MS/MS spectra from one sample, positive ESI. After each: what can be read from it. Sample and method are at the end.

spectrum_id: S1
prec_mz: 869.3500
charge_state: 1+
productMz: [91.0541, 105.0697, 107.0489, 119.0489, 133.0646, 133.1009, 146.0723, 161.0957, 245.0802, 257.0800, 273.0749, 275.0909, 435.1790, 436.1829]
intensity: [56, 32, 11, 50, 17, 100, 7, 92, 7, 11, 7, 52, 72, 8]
label: ["C7H7+", "C8H9+", "C7H7O+", "C8H7O+", "C9H9O+", "C10H13+", null, "C11H13O+", "C14H13O4+", "C15H13O4+", "C15H13O5+", "C15H15O5+", "C26H27O6+", null]
ID: Ion formula probably C52H53O12+. (p = 0.61). RT = 297 s

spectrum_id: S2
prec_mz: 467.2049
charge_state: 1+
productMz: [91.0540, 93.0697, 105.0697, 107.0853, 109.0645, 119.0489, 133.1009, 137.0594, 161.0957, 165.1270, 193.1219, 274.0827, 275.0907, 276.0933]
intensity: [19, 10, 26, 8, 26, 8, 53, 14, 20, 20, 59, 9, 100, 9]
label: ["C7H7+", "C7H9+", "C8H9+", "C8H11+", "C7H9O+", "C8H7O+", "C10H13+", "C8H9O2+", "C11H13O+", "C11H17O+", "C12H17O2+", null, "C15H15O5+", null]
ID: Ion formula probably C27H31O7+. (p = 0.77). RT = 292 s

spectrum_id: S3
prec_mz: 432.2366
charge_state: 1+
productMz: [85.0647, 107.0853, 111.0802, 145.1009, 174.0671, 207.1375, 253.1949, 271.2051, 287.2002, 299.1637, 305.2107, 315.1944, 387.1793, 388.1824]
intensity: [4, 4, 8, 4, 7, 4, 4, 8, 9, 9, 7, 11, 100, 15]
label: ["C5H9O+", null, "C7H11O+", "C11H13+", null, null, null, "C19H27O+", "C19H27O2+", "C19H23O3+", "C19H29O3+", "C20H27O3+", "C22H27O6+ loss of C2H7N", null]
ID: Ion formula probably C24H34NO6+. (p = 0.58). RT = 297 s

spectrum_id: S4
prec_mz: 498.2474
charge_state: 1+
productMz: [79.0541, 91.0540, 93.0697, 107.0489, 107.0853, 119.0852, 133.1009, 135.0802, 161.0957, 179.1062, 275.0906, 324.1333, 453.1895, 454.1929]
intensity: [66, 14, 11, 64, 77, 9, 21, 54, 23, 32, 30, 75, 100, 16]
label: ["C6H7+", "C7H7+", "C7H9+", "C7H7O+", "C8H11+", "C9H11+", "C10H13+", "C9H11O+", "C11H13O+", "C11H15O2+", "C15H15O5+", null, "C26H29O7+ loss of C2H7N", null]
ID: Ion formula probably C28H36NO7+. (p = 0.81). RT = 290 s

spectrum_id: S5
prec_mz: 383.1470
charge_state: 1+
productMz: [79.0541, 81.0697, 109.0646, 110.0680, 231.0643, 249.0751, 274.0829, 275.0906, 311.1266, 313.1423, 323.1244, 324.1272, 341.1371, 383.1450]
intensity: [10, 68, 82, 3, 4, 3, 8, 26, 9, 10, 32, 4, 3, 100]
label: ["C6H7+", "C6H9+", "C7H9O+", null, "C13H11O4+", "C13H13O5+", null, "C15H15O5+", "C19H19O4+ loss of CH5NaO2", "C19H21O4+ loss of CH3NaO2", "C18H20NaO4+ loss of C2H4O2", null, null, "C20H24NaO6+ precursor"]
ID: Ion formula probably C20H24NaO6+. This scan alone may not settle the call. (p = 0.73). RT = 302 s

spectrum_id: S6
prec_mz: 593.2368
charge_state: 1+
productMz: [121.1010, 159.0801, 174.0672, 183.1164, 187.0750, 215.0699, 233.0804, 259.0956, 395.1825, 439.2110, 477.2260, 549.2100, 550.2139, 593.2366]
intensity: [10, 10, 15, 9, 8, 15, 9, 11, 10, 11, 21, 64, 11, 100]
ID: Candidate ion formulas, none certain: C33H37O10+ (90% of fragment height). If C33H37O10+: peaks explained: 549.2100 C31H33O9+, 477.2260 C29H33O6+, 439.2110 C26H31O6+, 259.0956 C15H15O4+, 233.0804 C13H13O4+, 215.0699 C13H11O3+, 187.0750 C12H11O2+, 183.1164 C14H15+, 159.0801 C11H11O+. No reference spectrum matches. RT = 305 s

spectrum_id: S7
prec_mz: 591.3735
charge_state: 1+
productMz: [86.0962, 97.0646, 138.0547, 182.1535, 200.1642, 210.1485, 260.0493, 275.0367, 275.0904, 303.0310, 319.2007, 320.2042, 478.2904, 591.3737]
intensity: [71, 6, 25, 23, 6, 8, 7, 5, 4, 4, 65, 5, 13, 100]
label: ["C5H12N+", "C6H9O+", "C7H8NO2+", "C11H20NO+", "C11H22NO2+", "C12H20NO2+", null, null, "C15H15O5+", null, "C18H27N2O3+", null, "C25H40N3O6+", "C31H51N4O7+ precursor"]
ID: C31H51N4O7+; most likely C31H50N4O7 as [M+H]+. No structure assigned. (p = 0.76). RT = 293 s

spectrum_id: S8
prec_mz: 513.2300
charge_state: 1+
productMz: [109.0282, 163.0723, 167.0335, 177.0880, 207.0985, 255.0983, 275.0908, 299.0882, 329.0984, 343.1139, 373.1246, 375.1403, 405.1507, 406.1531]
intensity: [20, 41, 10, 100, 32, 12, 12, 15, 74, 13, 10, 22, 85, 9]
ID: Low-mass fragments fit 109.0282 C6H5O2+. No confident formula. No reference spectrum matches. RT = 304 s

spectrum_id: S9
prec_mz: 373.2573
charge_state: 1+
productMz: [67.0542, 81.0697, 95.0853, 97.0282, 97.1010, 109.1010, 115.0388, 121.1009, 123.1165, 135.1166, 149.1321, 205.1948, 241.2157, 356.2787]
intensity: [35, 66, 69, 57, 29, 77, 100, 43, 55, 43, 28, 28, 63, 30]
label: ["C5H7+", "C6H9+", "C7H11+", "C5H5O2+", "C7H13+", "C8H13+", "C5H7O3+", null, "C9H15+", "C10H15+", "C11H17+", "C15H25+", "C15H29O2+", null]
ID: C20H37O6+; most likely C20H36O6 as [M+H]+. No structure assigned. (p = 0.82). RT = 289 s

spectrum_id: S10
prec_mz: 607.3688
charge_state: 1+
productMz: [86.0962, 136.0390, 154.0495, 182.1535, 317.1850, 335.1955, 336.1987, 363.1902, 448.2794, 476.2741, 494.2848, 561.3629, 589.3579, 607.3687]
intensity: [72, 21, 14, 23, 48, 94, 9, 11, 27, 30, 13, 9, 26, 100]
label: ["C5H12N+", "C7H6NO2+", "C7H8NO3+", "C11H20NO+", "C18H25N2O3+", "C18H27N2O4+", null, "C19H27N2O5+", "C24H38N3O5+", "C25H38N3O6+", "C25H40N3O7+", "C30H49N4O6+ loss of CH2O2", "C31H49N4O7+ loss of H2O", "C31H51N4O8+ precursor"]
ID: C31H51N4O8+; most likely C31H50N4O8 as [M+H]+. No structure assigned. (p = 0.87). RT = 303 s

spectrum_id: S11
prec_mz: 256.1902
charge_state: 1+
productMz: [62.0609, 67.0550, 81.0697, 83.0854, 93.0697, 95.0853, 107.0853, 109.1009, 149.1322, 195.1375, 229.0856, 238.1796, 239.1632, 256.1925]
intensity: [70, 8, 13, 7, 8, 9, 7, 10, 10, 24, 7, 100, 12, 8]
label: ["C2H8NO+", "C5H7+", "C6H9+", "C6H11+", "C7H9+", "C7H11+", "C8H11+", "C8H13+", "C11H17+", "C12H19O2+ loss of C2H7NO", null, "C14H24NO2+ loss of H2O", "C14H23O3+ loss of NH3", "C14H26NO3+ precursor"]
ID: A weak lead: NAE 12:2;O, C14H25NO3, [M+H]+. (p = 0.52). RT = 300 s

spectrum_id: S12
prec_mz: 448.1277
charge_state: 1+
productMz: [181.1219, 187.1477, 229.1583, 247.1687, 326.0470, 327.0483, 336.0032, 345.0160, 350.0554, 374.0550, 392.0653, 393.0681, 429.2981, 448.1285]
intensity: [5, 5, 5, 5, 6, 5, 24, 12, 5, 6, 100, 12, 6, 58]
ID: Likely metal adduct ion. (p = 0.50). RT = 291 s

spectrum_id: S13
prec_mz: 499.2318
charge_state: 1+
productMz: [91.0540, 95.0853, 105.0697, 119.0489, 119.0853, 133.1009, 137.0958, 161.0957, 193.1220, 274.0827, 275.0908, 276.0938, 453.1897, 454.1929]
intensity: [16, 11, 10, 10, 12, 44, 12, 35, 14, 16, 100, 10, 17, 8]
label: ["C7H7+", "C7H11+", "C8H9+", "C8H7O+", "C9H11+", "C10H13+", "C9H13O+", "C11H13O+", "C12H17O2+", "C15H14O5+•", "C15H15O5+", null, "C26H29O7+ loss of C2H6O", null]
ID: C28H35O8+; most likely C28H34O8 as [M+H]+. No structure assigned. (p = 0.85). RT = 294 s

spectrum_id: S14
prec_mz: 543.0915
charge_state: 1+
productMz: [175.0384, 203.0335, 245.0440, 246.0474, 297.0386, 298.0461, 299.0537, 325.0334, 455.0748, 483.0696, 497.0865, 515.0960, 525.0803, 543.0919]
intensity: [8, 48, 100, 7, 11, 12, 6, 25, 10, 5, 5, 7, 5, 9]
label: ["C10H7O3+", "C11H7O4+", "C13H9O5+", null, "C16H9O6+", "C16H10O6+•", "C16H11O6+", "C17H9O7+", "C26H15O8+ loss of C3H4O3", "C27H15O9+ loss of C2H4O2", "C28H17O9+ loss of CH2O2", "C28H19O10+ loss of CO", "C29H17O10+ loss of H2O", "C29H19O11+ precursor"]
ID: C29H19O11+; most likely C29H18O11 as [M+H]+. No structure assigned. (p = 0.89). RT = 307 s

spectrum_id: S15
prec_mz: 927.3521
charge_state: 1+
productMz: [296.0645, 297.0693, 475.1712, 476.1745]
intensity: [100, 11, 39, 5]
label: ["C15H13NaO5+•", null, "C26H28NaO7+", null]
ID: Ion formula probably C52H56NaO14+. (p = 0.79). RT = 289 s

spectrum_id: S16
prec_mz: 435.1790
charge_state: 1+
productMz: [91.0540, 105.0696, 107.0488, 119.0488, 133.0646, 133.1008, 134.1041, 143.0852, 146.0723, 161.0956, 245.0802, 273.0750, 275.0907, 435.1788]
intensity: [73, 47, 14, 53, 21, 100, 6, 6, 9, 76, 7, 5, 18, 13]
label: ["C7H7+", "C8H9+", "C7H7O+", "C8H7O+", "C9H9O+", "C10H13+", null, "C11H11+", null, "C11H13O+", "C14H13O4+", "C15H13O5+", "C15H15O5+", "C26H27O6+ precursor"]
ID: Ion formula probably C26H27O6+. (p = 0.61). RT = 295 s

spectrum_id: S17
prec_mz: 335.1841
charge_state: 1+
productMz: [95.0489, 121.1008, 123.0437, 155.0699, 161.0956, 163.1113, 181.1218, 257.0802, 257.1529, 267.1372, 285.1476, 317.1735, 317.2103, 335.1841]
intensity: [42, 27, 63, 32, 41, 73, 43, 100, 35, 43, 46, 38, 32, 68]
label: ["C6H7O+", null, "C7H7O2+", "C8H11O3+", "C11H13O+", "C11H15O+", "C11H17O2+", null, "C17H21O2+ loss of C2H6O3", "C18H19O2+ loss of CH8O3", "C18H21O3+ loss of CH6O2", "C19H25O4+ loss of H2O", null, "C19H27O5+ precursor"]
ID: C19H27O5+; most likely C19H26O5 as [M+H]+. No structure assigned. (p = 0.91). RT = 288 s.
Candidates for C19H26O5 [M+H]+, with the chance of each: Methyl nortricycloalternarate, COC(=O)CCC(C)C1=CCC2(C)OC3=C(CC12)C(=O)CCC3O 6%; COC1CCC(=O)C2=C1OC1(C)CC=C(C(C)CCC(=O)O)C1C2 (in silico) 4%; none of these 90%

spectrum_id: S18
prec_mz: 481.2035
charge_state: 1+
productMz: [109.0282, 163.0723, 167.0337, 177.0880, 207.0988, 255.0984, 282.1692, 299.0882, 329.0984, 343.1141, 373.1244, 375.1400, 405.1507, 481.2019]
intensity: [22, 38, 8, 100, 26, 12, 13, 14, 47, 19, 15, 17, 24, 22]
label: ["C6H5O2+", "C6H7N6+", "C8H7O4+", "C7H9N6+", "C8H11N6O+", "C12H11N6O+", "C15H24NO4+", null, "C13H17N2O8+", "C14H19N2O8+", null, "C16H19N6O5+", "C17H21N6O6+ loss of C3H8O2", "C20H29N6O8+ precursor"]
ID: Ion formula probably C20H29N6O8+. This spectrum alone may not be enough to confirm it. (p = 0.61). RT = 304 s

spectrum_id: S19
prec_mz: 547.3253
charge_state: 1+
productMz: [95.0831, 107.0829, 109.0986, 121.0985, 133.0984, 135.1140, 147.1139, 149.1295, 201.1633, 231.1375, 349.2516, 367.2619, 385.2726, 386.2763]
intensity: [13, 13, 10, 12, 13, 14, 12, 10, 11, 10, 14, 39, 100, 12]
label: [null, null, null, null, null, null, null, null, "C15H21+", "C15H19O2+", "C25H33O+", "C25H35O2+", "C25H37O3+", null]
ID: Ion formula probably C31H47O8+. This scan alone may not settle the call. (p = 0.70). RT = 296 s

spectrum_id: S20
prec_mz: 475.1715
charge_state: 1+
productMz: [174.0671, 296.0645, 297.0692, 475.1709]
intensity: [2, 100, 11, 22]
label: [null, "C15H13NaO5+•", null, "C26H28NaO7+ precursor"]
ID: Ion formula probably C26H28NaO7+. (p = 0.57). RT = 289 s

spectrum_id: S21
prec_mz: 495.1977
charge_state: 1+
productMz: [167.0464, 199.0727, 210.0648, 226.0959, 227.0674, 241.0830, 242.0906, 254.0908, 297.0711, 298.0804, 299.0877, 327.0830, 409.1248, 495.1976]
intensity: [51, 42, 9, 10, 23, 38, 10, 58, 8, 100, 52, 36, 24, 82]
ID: Candidate ion formulas, none certain: C26H32NaO8+ (94% of fragment height). Top candidate: [M+Na]+ of C26H32O8. If C26H32NaO8+: peaks explained: 409.1248 C21H22NaO7+, 327.0830 C16H16NaO6+, 299.0877 C15H16NaO5+, 241.0830 C13H14NaO3+, 227.0674 C12H12NaO3+, 199.0727 C11H12NaO2+, 167.0464 C10H8NaO+. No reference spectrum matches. RT = 298 s

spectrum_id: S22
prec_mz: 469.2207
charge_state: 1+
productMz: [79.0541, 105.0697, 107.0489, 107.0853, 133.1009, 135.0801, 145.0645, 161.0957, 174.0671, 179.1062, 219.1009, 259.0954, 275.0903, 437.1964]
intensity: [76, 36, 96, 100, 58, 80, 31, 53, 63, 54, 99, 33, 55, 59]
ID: Candidate ion formulas, none certain: C27H33O7+ (100% of fragment height). If C27H33O7+: fragments: 437.1964 C26H29O6+, 275.0903 C15H15O5+, 259.0954 C15H15O4+, 219.1009 C13H15O3+, 179.1062 C11H15O2+, 161.0957 C11H13O+, 145.0645 C10H9O+, 135.0801 C9H11O+, 133.1009 C10H13+, 107.0853 C8H11+, 107.0489 C7H7O+, 105.0697 C8H9+, 79.0541 C6H7+. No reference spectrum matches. RT = 289 s

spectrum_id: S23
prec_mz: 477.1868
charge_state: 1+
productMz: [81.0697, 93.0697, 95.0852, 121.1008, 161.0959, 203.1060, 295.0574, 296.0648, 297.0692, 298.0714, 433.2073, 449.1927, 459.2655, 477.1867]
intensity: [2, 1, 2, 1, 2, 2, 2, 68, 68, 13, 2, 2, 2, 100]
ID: Ion formula probably C26H30NaO7+. This scan alone may not settle the call. RT = 300 s

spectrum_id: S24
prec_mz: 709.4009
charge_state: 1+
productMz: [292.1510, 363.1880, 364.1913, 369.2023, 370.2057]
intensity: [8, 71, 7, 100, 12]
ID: Candidate ion formulas, none certain: C38H58N2NaO9+ (100% of fragment height). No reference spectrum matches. RT = 287 s

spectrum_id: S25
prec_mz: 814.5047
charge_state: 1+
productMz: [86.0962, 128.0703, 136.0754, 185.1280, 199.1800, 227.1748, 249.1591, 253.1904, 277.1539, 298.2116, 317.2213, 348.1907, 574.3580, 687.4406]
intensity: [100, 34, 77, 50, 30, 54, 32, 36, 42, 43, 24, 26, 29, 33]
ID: Low-mass fragments fit 136.0754 C8H10NO+, 128.0703 C6H10NO2+, 86.0962 C5H12N+. Commonly read as 136.0754 (tyrosine immonium), 86.0962 (leucine or isoleucine immonium), though other structures fit. No confident formula. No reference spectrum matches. RT = 305 s

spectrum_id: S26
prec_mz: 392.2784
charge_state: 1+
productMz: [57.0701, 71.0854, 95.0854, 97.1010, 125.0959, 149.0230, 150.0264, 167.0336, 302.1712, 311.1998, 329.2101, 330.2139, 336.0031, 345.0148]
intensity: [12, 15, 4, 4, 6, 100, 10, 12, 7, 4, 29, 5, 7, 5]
label: ["C4H9+", "C5H11+", null, "C7H13+", "C8H13O+", "C8H5O3+", null, "C8H7O4+", null, null, "C21H29O3+ loss of C2H9NO", null, null, null]
ID: Ion formula probably C23H38NO4+. (p = 0.56). RT = 288 s

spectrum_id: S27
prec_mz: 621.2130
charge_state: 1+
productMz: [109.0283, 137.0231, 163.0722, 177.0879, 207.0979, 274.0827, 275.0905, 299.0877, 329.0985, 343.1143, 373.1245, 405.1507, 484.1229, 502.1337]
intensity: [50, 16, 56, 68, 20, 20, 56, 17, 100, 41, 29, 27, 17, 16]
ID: Low-mass fragments fit 109.0283 C6H5O2+. No confident formula. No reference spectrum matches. RT = 306 s

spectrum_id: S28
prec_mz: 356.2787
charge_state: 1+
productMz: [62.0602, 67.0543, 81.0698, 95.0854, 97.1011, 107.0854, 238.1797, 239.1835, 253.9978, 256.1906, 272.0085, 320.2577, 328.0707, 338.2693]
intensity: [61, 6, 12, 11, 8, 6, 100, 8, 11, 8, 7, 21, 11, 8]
label: ["C2H8NO+", "C5H7+", "C6H9+", "C7H11+", "C7H13+", "C8H11+", "C14H24NO2+", null, null, "C14H26NO3+", null, "C20H34NO2+ loss of 2 H2O", null, "C20H36NO3+ loss of H2O"]
ID: C20H38NO4+; most likely C20H37NO4 as [M+H]+. No structure assigned. Class: Organonitrogen compounds. (p = 0.91). RT = 299 s

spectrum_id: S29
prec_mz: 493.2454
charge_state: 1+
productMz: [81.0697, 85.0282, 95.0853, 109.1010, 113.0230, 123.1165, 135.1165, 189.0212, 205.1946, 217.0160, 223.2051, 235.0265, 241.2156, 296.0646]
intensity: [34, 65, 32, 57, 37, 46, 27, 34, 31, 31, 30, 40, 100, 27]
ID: Low-mass fragments fit 135.1165 C10H15+, 123.1165 C9H15+, 113.0230 C5H5O3+, 109.1010 C8H13+, 95.0853 C7H11+, 85.0282 C4H5O2+, 81.0697 C6H9+. Candidate ion formulas, none certain: C23H41O9S+ (95% of fragment height). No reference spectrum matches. RT = 286 s

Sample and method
Organism or sample type: Alternaria
Acquired on: Q Exactive
Time: 3 weeks
Method: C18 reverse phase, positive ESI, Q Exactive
Extract: ethyl acetate
Material: fungal culture extract
Data set: Chemical and Genetic Fungal Diversity
MassIVE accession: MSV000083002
